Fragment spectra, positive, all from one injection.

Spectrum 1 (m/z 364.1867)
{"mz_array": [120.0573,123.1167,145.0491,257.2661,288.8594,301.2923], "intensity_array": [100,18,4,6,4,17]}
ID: Candidate ion formulas, none certain: C16H31NO6P+ (score 0.11, explains 55%). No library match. tR 1.6 min.

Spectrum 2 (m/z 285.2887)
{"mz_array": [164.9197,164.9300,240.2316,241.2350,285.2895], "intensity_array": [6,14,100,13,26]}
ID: Mass differences fit C2H7N to 240.2316. Candidate ion formulas, none certain: C17H37N2O+ (score 0.46, explains 44%). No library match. tR 1.7 min.

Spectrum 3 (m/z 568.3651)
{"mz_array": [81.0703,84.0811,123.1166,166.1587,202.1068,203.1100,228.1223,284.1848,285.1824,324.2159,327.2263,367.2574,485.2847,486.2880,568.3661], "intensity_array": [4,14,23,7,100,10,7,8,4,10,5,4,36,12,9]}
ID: C30H51N2O8+; most likely C30H50N2O8 as [M+H]+. No structure assigned. What was isolated is the M+1 isotope of that ion. tR 1.7 min.

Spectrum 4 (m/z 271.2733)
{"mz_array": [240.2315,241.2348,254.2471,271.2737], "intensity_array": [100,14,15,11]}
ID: Tentatively N-[3-(methylamino)propyl]dodecanamide, CCCCCCCCCCCC(=O)NCCCNC or a related isomer (C16H34N2O, [M+H]+). tR 1.7 min.
Structure candidates for C16H34N2O [M+H]+, most likely first: N-[3-(methylamino)propyl]dodecanamide, CCCCCCCCCCCC(=O)NCCCNC 0.64; something else 0.36
Assigned peaks: 240.2315 C15H30NO+; 254.2471 C16H32NO+; 271.2737 C16H35N2O+ precursor

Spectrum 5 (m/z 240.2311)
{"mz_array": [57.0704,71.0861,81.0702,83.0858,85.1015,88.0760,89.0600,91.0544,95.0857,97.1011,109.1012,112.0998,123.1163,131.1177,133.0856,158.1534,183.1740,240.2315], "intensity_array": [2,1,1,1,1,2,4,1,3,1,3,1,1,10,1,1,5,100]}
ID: Tentative composition C15H30NO+. The call may need more than this one scan. tR 1.7 min.
Structure candidates, most likely first: Lauric isopropanolamide, CCCCCCCCCCCC(=O)NCC(C)O as [M+H-H2O]+ 0.10; N-cyclopropyldodecanamide, CCCCCCCCCCCC(=O)NC1CC1 as [M+H]+ 0.03; N-(3-hydroxypropyl)dodecanamide, CCCCCCCCCCCC(=O)NCCCO as [M+H-H2O]+ 0.03; something else 0.84
Assigned peaks: 57.0704 C4H9+; 71.0861 C5H11+; 81.0702 C6H9+; 83.0858 C6H11+; 85.1015 C6H13+; 88.0760 C4H10NO+; 91.0544 C7H7+; 95.0857 C7H11+; 97.1011 C7H13+; 109.1012 C8H13+; 158.1534 C9H20NO+; 183.1740 C12H23O+; 240.2315 C15H30NO+ precursor

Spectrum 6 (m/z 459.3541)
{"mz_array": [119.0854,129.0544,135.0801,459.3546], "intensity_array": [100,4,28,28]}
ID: Fragments with one fitting formula: 135.0801 C9H11O+, 119.0854 C9H11+. No confident formula. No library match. tR 1.8 min.

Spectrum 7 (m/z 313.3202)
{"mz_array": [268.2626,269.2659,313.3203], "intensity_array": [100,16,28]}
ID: Likely N-[3-(dimethylamino)propyl]tetradecanamide, CCCCCCCCCCCCCC(=O)NCCCN(C)C or a close isomer (C19H40N2O, [M+H]+). Likely class: Fatty Acyls. tR 2.2 min.
Structure candidates for C19H40N2O [M+H]+, most likely first: N-[3-(dimethylamino)propyl]tetradecanamide, CCCCCCCCCCCCCC(=O)NCCCN(C)C 0.81; something else 0.19
Assigned peaks: 268.2626 C17H34NO+; 313.3203 C19H41N2O+ precursor

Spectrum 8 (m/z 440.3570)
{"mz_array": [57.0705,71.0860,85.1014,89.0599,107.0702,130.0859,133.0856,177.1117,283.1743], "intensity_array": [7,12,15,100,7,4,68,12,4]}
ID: Tentatively CCCCCCCCCCOCCOCCOCCOCCOCCOCCO or a related isomer (C22H46O7, [M+NH4]+). Likely class: Organooxygen compounds. tR 2.3 min.
Structure candidates for C22H46O7 [M+NH4]+, most likely first: CCCCCCCCCCOCCOCCOCCOCCOCCOCCO 0.62; CC(C)CCCCCCCOCCOCCOCCOCCOCCOCCO 0.06; something else 0.32
Assigned peaks: 57.0705 C4H9+; 71.0860 C5H11+; 85.1014 C6H13+; 89.0599 C4H9O2+; 107.0702 C4H11O3+; 133.0856 C6H13O3+; 177.1117 C8H17O4+; 283.1743 C12H27O7+

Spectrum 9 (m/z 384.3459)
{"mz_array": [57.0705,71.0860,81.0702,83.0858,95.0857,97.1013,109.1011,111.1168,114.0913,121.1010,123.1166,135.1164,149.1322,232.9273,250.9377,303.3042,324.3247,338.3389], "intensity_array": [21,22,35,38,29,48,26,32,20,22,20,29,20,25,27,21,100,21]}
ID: Ion formula C23H46NO3+; adduct and structure open. tR 2.9 min.
Assigned peaks: 57.0705 C4H9+; 71.0860 C5H11+; 81.0702 C6H9+; 83.0858 C6H11+; 95.0857 C7H11+; 97.1013 C7H13+; 109.1011 C8H13+; 111.1168 C8H15+; 114.0913 C6H12NO+; 135.1164 C10H15+; 149.1322 C11H17+; 303.3042 C22H39+

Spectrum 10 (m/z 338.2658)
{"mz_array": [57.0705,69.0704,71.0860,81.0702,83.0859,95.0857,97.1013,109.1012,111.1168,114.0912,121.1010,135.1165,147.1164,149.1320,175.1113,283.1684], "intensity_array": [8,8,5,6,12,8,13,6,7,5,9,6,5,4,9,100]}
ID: Ion formula C18H37NNaO3+; adduct and structure open. Another ion of the same compound would help confirm this. Much of the strong signal is not assigned to this ion. tR 3.0 min.

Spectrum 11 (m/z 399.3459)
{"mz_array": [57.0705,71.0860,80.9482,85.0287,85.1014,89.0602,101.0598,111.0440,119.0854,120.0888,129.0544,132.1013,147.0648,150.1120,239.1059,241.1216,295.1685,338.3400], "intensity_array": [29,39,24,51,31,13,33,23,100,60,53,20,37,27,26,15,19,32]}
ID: Tentative composition C24H47O4+. Likely class: Fatty Acyls. tR 3.1 min.
Assigned peaks: 57.0705 C4H9+; 71.0860 C5H11+; 85.0287 C4H5O2+; 85.1014 C6H13+; 101.0598 C5H9O2+; 111.0440 C6H7O2+; 119.0854 C9H11+; 129.0544 C6H9O3+; 147.0648 C6H11O4+

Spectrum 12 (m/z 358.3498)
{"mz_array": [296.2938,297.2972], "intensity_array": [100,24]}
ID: Tentative composition C21H45N2O2+. What was isolated is the M+1 isotope of that ion. tR 3.3 min.

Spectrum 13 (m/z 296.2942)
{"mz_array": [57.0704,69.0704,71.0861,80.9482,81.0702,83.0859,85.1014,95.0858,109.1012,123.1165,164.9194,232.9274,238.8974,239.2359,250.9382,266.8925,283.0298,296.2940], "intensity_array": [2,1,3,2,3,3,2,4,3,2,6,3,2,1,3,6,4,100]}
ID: Ion formula C19H38NO+; adduct and structure open. tR 3.3 min.

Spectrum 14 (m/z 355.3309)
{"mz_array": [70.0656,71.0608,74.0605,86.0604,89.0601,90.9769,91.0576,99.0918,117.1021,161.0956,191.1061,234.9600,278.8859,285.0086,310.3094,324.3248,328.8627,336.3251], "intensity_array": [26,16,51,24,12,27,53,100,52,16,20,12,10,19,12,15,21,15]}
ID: Fragments with one fitting formula: 117.1021 C5H13N2O+, 99.0918 C5H11N2+, 89.0601 C4H9O2+, 86.0604 C4H8NO+, 74.0605 C3H8NO+, 71.0608 C3H7N2+, 70.0656 C4H8N+. Commonly read as 70.0656 (proline immonium), though other structures fit. No confident formula. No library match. tR 3.5 min.

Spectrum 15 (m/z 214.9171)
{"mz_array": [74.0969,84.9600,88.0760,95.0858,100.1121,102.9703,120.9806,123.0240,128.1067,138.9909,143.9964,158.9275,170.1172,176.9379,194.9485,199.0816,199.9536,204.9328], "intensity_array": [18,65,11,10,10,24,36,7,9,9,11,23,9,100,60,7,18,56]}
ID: No confident formula. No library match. tR 3.9 min.

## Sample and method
MS platform: Q Exactive Plus
Run type: pooled QC
Data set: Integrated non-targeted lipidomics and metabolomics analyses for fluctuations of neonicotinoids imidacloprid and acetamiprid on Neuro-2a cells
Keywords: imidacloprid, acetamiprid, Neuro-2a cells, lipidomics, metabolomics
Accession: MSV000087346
